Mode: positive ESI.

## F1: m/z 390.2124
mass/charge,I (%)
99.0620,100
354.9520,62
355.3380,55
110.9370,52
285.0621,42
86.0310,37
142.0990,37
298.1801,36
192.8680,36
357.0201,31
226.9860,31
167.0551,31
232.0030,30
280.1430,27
Unassigned. It comes off at 58.9 min.

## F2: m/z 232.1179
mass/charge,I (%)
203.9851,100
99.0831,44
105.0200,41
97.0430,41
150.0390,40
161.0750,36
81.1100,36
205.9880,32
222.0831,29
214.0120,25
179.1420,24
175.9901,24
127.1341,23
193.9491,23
Unassigned. It comes off at 58.9 min.

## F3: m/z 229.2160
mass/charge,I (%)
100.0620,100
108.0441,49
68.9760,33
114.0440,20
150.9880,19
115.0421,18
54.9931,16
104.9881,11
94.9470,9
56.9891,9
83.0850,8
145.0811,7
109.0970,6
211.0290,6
Not annotated. It comes off at 58.9 min.

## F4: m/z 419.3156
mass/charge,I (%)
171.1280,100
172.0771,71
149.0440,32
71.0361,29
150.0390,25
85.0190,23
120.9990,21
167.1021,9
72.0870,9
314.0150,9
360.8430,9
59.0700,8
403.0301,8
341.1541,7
Not annotated. It comes off at 58.9 min.

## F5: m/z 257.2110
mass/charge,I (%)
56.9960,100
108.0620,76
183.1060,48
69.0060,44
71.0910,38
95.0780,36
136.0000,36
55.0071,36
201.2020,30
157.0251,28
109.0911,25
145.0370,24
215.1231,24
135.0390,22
No confident match or formula. It comes off at 58.9 min.

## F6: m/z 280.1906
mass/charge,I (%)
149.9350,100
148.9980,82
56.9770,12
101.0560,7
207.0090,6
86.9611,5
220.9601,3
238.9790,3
Best ion formula, uncertain: C16H26NO3+. Much of the strong signal is not assigned to this ion. It comes off at 58.9 min.

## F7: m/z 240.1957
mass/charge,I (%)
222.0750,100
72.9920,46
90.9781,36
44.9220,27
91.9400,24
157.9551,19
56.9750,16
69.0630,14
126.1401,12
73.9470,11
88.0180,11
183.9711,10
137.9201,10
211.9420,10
Best ion formula, uncertain: C14H26NO2+. Much of the strong signal is not assigned to this ion. It comes off at 58.9 min.

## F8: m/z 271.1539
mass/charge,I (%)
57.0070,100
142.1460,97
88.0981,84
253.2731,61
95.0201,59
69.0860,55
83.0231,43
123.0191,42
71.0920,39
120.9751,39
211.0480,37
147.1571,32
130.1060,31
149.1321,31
No annotation. It comes off at 59.0 min.

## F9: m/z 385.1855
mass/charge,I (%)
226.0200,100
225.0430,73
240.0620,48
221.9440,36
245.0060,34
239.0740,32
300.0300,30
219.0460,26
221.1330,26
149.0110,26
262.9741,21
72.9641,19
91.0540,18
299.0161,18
Not annotated. It comes off at 59.0 min.

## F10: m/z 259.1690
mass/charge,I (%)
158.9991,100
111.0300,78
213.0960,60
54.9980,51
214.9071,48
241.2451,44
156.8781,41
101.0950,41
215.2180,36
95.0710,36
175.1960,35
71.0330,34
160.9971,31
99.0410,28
No annotation. It comes off at 59.0 min.

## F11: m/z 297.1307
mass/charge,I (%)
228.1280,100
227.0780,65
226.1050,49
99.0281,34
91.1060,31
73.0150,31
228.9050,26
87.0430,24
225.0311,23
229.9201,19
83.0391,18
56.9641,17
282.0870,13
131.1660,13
Best ion formula, uncertain: C13H22NaO6+. This ion alone may not settle the call. Much of the strong signal is not assigned to this ion. It comes off at 59.0 min.

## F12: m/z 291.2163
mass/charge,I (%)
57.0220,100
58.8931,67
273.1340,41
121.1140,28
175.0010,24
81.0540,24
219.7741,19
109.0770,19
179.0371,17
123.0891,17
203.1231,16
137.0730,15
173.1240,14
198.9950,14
Unassigned. It comes off at 59.0 min.

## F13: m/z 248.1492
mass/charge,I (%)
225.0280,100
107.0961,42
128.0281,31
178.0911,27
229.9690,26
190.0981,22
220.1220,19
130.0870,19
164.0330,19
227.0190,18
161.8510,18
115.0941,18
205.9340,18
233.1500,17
Best ion formula, uncertain: C11H22NO5+. This ion alone may not settle the call. Much of the strong signal is not assigned to this ion. It comes off at 59.0 min.

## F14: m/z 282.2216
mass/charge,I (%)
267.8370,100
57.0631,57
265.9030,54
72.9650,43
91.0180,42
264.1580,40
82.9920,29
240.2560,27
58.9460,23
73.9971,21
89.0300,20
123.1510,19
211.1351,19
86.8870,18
Best ion formula, uncertain: C20H28N+. Much of the strong signal is not assigned to this ion. It comes off at 59.1 min.

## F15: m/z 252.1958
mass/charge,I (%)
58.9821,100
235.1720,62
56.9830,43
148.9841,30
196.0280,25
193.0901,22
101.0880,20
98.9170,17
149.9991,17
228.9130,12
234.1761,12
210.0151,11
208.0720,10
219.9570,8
Best ion formula, uncertain: C15H26NO2+. Much of the strong signal is not assigned to this ion. It comes off at 59.1 min.

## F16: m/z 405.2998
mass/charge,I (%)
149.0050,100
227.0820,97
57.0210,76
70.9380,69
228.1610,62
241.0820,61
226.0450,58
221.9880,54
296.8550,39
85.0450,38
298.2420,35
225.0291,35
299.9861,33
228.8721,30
Unassigned. It comes off at 59.1 min.

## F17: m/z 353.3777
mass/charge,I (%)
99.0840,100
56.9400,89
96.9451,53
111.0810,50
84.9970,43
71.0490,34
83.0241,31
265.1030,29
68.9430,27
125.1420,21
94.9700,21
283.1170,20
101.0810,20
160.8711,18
Unknown. It comes off at 59.1 min.

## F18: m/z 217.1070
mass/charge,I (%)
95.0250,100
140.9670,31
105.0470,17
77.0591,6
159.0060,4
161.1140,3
Best ion formula, uncertain: C10H17O5+. This ion alone may not settle the call. Much of the strong signal is not assigned to this ion. It comes off at 59.1 min.

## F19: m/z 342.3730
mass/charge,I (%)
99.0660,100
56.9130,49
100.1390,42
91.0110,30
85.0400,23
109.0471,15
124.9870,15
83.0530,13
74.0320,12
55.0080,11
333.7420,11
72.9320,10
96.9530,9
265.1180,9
No confident match or formula. It comes off at 59.1 min.

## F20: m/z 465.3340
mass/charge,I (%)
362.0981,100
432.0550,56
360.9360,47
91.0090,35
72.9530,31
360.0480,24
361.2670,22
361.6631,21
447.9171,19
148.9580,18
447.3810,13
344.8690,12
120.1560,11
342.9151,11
Best ion formula, uncertain: C26H50KO4+. This ion alone may not settle the call. Much of the strong signal is not assigned to this ion. It comes off at 59.1 min.

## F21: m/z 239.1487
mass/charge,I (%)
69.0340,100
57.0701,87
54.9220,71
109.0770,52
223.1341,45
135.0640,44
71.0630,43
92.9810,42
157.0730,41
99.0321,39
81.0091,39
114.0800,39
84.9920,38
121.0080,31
Best ion formula, uncertain: C10H23O6+. Much of the strong signal is not assigned to this ion. It comes off at 59.1 min.

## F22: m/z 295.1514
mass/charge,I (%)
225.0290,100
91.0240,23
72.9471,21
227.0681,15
Best ion formula, uncertain: C14H24NaO5+. This ion alone may not settle the call. Much of the strong signal is not assigned to this ion. It comes off at 59.1 min.

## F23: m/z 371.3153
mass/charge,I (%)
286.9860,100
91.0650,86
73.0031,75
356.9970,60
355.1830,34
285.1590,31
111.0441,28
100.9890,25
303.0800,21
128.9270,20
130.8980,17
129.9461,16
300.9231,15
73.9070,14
Best ion formula, uncertain: C22H43O4+. This scan alone may not settle the call. Much of the strong signal is not assigned to this ion. It comes off at 59.1 min.

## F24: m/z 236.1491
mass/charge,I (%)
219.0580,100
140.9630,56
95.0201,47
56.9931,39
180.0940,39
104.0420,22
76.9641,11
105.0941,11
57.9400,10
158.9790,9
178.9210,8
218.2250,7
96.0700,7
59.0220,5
Best ion formula, uncertain: C10H22NO5+. This ion alone may not settle the call. Much of the strong signal is not assigned to this ion. It comes off at 59.1 min.

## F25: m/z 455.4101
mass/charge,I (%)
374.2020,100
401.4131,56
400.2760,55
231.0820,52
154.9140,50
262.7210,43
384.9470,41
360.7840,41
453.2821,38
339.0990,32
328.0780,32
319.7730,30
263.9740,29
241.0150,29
Best ion formula, uncertain: C28H55O4+. This scan alone may not settle the call. Much of the strong signal is not assigned to this ion. It comes off at 59.1 min.

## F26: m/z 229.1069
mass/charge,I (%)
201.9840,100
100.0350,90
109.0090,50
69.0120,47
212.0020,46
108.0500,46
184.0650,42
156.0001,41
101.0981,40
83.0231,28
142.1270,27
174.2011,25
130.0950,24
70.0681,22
Unassigned. It comes off at 59.2 min.

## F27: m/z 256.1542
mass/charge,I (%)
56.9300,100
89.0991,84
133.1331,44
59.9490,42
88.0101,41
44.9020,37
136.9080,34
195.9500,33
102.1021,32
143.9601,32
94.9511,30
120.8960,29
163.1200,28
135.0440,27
Unknown. It comes off at 59.2 min.

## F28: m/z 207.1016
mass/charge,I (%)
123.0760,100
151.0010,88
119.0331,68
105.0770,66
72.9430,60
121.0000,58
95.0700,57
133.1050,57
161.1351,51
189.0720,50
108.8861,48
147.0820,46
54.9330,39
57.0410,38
Best ion formula, uncertain: C12H15O3+. Much of the strong signal is not assigned to this ion. It comes off at 59.2 min.

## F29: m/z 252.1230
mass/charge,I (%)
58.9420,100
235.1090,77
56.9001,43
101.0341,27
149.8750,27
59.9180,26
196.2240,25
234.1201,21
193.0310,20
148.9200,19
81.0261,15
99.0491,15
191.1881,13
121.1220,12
Best ion formula, uncertain: C13H18NO4+. Much of the strong signal is not assigned to this ion. It comes off at 59.2 min.

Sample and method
Sample origin: Homo sapiens
MS platform: Orbitrap Eclipse
Material: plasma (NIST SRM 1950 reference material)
Method: MS/MS in quadrupole linear ion trap
Title: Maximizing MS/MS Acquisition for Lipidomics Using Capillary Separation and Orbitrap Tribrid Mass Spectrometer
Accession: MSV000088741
